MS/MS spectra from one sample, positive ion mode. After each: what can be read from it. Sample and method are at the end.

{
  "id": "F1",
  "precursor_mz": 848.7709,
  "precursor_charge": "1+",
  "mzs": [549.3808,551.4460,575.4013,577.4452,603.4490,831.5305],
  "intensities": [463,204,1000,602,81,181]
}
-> Ion formula probably C53H102NO6+. Some main peaks are unassigned, so the spectrum may be mixed. Eluted at 226 s.

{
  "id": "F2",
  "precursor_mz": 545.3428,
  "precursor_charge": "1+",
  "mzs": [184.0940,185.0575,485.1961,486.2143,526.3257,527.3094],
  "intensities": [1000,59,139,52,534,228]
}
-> Ion formula probably C28H51NO7P+. What was isolated is the M+1 isotope of that ion. Eluted at 233 s.

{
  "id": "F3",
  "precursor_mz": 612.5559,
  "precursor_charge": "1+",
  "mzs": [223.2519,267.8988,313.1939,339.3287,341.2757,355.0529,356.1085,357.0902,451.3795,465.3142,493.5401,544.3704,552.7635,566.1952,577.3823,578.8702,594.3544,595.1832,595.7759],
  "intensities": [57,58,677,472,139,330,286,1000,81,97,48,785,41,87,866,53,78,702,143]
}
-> Ion formula probably C37H74NO5+. A better scan would help confirm this. Some main peaks are unassigned, so the spectrum may be mixed. Eluted at 256 s.

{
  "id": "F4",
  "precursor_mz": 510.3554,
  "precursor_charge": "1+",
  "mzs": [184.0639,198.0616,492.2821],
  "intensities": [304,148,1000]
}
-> Ion formula probably C25H53NO7P+. Some main peaks are unassigned, so the spectrum may be mixed. Eluted at 260 s.

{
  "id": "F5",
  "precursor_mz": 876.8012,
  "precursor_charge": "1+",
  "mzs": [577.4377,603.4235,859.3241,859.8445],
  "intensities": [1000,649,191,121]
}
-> Ion formula probably C55H106NO6+. A better scan would help confirm this. Some main peaks are unassigned, so the spectrum may be mixed. Eluted at 273 s.

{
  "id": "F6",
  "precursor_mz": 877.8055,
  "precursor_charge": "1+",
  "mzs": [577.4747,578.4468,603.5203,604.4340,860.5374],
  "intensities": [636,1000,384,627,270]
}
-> Ion formula probably C55H106NO6+. What was isolated is the M+1 isotope of that ion. Eluted at 278 s.

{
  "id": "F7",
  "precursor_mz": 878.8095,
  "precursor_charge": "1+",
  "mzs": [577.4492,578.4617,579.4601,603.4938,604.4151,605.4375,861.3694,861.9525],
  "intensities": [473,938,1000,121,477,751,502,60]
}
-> Ion formula probably C55H108NO6+. A better scan would help confirm this. Some main peaks are unassigned, so the spectrum may be mixed. Eluted at 287 s.

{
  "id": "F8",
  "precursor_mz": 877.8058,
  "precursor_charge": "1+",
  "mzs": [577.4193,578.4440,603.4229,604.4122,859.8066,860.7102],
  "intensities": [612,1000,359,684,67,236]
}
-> Ion formula probably C55H106NO6+. What was isolated is the M+1 isotope of that ion. Eluted at 347 s.

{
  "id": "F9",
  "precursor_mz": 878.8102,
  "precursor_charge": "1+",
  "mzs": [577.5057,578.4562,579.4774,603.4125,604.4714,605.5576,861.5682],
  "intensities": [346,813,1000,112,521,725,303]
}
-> Ion formula probably C55H106NO6+. What was isolated is the M+2 isotope of that ion. Eluted at 355 s.

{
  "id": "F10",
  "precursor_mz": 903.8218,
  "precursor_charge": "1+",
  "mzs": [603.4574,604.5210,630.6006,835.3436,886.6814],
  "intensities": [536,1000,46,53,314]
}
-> Ion formula probably C57H108NO6+. What was isolated is the M+1 isotope of that ion. Eluted at 365 s.

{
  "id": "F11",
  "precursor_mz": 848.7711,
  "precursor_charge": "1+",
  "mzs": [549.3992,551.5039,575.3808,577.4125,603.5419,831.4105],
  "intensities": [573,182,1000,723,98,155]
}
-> Ion formula probably C53H102NO6+. Some main peaks are unassigned, so the spectrum may be mixed. Eluted at 366 s.

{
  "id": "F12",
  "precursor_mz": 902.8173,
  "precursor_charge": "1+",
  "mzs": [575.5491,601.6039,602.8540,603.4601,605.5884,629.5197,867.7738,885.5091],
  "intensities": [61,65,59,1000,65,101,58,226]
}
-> Ion formula probably C57H108NO6+. Some main peaks are unassigned, so the spectrum may be mixed. Eluted at 373 s.

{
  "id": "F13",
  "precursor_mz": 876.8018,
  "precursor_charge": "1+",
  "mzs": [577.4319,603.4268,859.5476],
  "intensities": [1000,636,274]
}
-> Ion formula probably C55H106NO6+. A better scan would help confirm this. Some main peaks are unassigned, so the spectrum may be mixed. Eluted at 402 s.

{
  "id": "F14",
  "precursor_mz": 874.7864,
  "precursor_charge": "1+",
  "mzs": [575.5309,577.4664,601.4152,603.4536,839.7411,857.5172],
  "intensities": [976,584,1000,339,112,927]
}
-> Ion formula probably C55H104NO6+. A better scan would help confirm this. Some main peaks are unassigned, so the spectrum may be mixed. Eluted at 408 s.

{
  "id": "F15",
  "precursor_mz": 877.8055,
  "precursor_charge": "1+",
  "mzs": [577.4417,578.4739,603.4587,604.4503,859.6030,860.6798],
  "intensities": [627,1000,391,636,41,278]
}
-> Ion formula probably C55H106NO6+. What was isolated is the M+1 isotope of that ion. Eluted at 412 s.

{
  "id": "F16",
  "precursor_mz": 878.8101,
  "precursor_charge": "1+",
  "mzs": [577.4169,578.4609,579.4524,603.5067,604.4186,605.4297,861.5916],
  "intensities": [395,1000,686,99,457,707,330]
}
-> Ion formula probably C55H108NO6+. A better scan would help confirm this. Some main peaks are unassigned, so the spectrum may be mixed. Eluted at 413 s.

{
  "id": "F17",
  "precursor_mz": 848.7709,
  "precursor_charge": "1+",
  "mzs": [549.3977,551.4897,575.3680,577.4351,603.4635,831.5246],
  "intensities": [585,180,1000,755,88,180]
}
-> Ion formula probably C53H102NO6+. A better scan would help confirm this. Some main peaks are unassigned, so the spectrum may be mixed. Eluted at 436 s.

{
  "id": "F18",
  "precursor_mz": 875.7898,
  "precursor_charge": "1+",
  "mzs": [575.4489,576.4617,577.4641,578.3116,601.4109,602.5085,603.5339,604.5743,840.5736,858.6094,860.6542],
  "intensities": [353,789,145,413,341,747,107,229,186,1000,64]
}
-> Ion formula probably C55H104NO6+. What was isolated is the M+1 isotope of that ion. (p = 0.62). Eluted at 496 s.

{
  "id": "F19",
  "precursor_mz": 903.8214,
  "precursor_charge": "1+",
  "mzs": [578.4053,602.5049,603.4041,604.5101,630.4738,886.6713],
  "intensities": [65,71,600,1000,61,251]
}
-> Ion formula probably C57H108NO6+. Eluted at 499 s.

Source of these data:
Species: Mus musculus
MS platform: LTQ-FT Thermo Scientific
Preparation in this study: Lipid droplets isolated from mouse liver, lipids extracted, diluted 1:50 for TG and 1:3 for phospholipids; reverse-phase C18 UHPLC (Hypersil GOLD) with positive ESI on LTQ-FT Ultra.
This injection: treatment: fed high-fat diet; method: phospholipid positive mode LC-MS, FT-ICR; material: hepatocyte lipid droplets; genotype: wild type
Study: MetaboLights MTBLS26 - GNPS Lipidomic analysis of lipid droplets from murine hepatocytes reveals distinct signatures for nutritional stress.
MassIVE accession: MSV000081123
